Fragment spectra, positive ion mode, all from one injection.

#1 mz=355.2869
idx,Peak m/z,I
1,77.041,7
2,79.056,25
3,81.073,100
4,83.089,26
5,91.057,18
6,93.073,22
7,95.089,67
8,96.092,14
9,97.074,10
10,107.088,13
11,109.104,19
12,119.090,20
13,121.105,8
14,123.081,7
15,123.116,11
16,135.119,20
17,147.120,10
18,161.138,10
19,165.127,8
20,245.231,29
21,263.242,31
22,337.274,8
The ion is C21H39O4+. Some main peaks are unassigned, so the spectrum may be mixed. Elutes at 213 s.

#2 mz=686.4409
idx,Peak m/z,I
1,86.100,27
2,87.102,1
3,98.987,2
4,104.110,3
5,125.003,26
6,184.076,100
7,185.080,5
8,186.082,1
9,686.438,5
Best ion formula, uncertain: C36H65NO9P+. Likely class: Glycerophospholipids. Elutes at 213 s.

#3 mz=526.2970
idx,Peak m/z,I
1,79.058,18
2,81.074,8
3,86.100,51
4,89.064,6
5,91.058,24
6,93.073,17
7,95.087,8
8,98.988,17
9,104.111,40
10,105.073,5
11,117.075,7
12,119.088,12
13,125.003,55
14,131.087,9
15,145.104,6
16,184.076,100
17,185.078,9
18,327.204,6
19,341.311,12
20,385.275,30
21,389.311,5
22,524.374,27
Mass differences fit C2H8NO4P to 385.275. Small ions: 95.087 C7H11+. Elutes at 213 s.

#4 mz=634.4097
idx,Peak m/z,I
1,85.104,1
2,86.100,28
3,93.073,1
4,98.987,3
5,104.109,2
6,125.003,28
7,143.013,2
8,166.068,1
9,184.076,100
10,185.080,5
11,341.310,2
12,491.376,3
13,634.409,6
A weak lead: PC 24:2;O, C32H60NO9P, [M+H]+. Elutes at 213 s.

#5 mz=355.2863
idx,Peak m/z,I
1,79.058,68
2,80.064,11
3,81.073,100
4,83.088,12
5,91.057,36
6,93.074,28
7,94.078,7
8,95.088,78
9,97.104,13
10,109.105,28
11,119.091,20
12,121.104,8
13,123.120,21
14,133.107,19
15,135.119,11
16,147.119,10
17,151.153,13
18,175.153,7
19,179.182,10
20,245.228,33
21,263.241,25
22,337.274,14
The ion is C21H39O4+. Some main peaks are unassigned, so the spectrum may be mixed. Elutes at 214 s.

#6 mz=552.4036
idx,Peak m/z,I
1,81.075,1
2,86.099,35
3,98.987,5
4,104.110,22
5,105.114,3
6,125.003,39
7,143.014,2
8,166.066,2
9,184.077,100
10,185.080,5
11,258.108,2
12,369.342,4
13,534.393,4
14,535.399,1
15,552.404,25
C28H59NO7P+; most likely C28H58NO7P as [M+H]+. No structure assigned. Likely class: Glycerophospholipids. Elutes at 214 s.

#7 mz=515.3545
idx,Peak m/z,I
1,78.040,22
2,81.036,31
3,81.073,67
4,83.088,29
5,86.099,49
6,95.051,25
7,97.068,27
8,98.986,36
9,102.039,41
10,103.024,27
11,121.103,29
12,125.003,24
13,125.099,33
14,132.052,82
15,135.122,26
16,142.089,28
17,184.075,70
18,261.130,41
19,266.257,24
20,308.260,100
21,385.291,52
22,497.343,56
Mass differences fit H2O to 497.343. Elutes at 215 s.

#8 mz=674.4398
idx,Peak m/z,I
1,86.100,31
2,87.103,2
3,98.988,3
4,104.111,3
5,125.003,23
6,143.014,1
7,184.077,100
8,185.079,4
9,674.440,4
Best ion formula, uncertain: C35H65NO9P+. Likely class: Glycerophospholipids. Elutes at 216 s.

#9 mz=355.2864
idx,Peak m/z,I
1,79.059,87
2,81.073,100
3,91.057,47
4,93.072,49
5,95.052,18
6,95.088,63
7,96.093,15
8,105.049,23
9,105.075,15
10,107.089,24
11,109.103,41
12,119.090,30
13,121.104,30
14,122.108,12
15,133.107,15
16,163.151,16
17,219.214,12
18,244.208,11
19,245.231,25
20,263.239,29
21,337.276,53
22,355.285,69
Best ion formula, uncertain: C21H39O4+. Some main peaks are unassigned, so the spectrum may be mixed. Elutes at 217 s.

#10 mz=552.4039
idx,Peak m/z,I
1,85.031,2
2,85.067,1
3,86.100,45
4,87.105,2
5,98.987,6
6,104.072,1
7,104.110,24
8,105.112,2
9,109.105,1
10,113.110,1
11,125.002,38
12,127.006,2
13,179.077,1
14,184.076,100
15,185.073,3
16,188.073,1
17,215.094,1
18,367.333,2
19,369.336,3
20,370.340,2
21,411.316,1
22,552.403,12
C28H59NO7P+; most likely C28H58NO7P as [M+H]+. No structure assigned. Likely class: Glycerophospholipids. Elutes at 219 s.

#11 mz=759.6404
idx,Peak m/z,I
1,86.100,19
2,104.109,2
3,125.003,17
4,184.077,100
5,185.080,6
Probably SM 38:1;O2, C43H87N2O6P, as [M+H]+. A better scan would help confirm this. Elutes at 220 s.

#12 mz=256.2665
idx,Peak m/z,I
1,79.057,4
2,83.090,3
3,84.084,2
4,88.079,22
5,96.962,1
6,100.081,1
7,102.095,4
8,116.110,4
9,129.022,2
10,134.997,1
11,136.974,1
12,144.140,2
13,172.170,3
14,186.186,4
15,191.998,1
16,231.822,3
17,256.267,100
Best ion formula, uncertain: C16H34NO+. A better scan would help confirm this. Elutes at 221 s.

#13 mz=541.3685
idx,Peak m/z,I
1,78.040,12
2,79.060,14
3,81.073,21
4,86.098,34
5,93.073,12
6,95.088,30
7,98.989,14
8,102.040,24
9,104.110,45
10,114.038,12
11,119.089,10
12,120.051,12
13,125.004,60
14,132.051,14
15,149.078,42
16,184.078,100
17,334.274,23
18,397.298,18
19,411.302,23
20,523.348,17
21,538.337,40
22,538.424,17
C29H53N2O5S+; most likely C29H52N2O5S as [M+H]+. No structure assigned. A better scan would help confirm this. Elutes at 221 s.
Peak formulas, by exact mass: 86.098: C5H12N+; 98.989: C4H3OS+; 114.038: C5H8NS+; 119.089: C6H15S+; 334.274: C21H36NO2+
Ranked candidates for C29H52N2O5S [M+H]+: CCCCCC=CCC=CCCCCCCCC(=O)SCCNC(=O)CCNC(=O)C(O)C(C)(C)CO (in silico) 0.16; other 0.84

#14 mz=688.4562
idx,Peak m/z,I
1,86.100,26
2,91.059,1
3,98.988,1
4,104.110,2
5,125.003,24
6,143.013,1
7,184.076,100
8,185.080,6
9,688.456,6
Best ion formula, uncertain: C36H67NO9P+. Likely class: Glycerophospholipids. Elutes at 222 s.

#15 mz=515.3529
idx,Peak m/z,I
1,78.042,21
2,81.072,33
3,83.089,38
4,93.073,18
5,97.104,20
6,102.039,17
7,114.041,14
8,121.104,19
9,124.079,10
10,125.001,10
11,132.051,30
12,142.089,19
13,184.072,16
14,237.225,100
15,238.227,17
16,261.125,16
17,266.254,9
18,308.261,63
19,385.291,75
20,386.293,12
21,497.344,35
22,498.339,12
Best ion formula, uncertain: C27H51N2O5S+. Elutes at 224 s.
Peak formulas, by exact mass: 81.072: C6H9+; 102.039: C4H8NS+; 308.261: C19H34NO2+; 497.344: C27H49N2O4S+ (H2O lost)

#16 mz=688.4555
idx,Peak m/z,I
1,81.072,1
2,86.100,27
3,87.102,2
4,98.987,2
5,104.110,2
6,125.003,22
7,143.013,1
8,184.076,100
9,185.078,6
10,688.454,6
Best ion formula, uncertain: C36H67NO9P+. Likely class: Glycerophospholipids. Elutes at 225 s.

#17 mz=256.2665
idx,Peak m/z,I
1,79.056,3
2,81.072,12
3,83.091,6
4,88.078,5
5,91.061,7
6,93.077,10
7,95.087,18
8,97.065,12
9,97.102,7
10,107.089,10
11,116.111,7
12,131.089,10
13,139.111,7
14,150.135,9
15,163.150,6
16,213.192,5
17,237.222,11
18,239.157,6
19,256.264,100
Best ion formula, uncertain: C16H34NO+. A better scan would help confirm this. Elutes at 227 s.

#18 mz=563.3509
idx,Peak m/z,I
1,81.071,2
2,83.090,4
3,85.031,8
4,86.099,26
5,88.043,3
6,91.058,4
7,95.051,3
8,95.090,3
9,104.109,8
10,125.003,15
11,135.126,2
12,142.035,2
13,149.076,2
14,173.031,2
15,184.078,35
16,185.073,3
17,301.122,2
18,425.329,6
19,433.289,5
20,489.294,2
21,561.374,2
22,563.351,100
Small ions: 104.109 C5H14NO+, 81.071 C6H9+. Often a marker: 104.109 (choline); isomers are possible. Elutes at 228 s.

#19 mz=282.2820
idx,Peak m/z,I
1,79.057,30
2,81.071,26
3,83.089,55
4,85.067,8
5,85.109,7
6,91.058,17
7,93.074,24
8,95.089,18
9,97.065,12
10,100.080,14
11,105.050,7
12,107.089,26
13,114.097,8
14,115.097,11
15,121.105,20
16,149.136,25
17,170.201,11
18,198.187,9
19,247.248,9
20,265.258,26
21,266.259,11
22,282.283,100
Best ion formula, uncertain: C18H36NO+. Some main peaks are unassigned, so the spectrum may be mixed. Elutes at 229 s.

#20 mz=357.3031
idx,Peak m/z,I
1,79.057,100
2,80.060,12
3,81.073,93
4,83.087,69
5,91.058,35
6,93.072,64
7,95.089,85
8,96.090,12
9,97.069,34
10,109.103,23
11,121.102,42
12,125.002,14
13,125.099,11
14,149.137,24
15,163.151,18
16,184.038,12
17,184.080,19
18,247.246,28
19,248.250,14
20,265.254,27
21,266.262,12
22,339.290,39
The ion is C21H41O4+. A better scan would help confirm this. Some main peaks are unassigned, so the spectrum may be mixed. Elutes at 229 s.

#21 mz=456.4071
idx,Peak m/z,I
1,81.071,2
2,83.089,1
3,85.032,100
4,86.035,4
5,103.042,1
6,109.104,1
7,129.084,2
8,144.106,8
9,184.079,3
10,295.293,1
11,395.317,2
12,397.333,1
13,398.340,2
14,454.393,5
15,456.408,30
The ion is C27H54NO4+. A better scan would help confirm this. Some main peaks are unassigned, so the spectrum may be mixed. Elutes at 229 s.

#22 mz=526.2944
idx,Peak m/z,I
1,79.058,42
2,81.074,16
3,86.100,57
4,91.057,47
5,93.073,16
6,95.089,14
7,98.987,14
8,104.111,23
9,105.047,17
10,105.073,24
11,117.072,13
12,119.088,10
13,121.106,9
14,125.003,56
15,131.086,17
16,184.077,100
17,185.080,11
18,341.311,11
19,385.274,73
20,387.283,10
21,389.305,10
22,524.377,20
Best ion formula, uncertain: C27H45NO7P+. Elutes at 231 s.
Peak formulas, by exact mass: 131.086: C10H11+; 385.274: C25H37O3+; 389.305: C25H41O3+

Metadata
Source: Mus musculus
Mass spectrometer: maXis
Health: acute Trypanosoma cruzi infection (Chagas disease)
Material: heart tissue
Data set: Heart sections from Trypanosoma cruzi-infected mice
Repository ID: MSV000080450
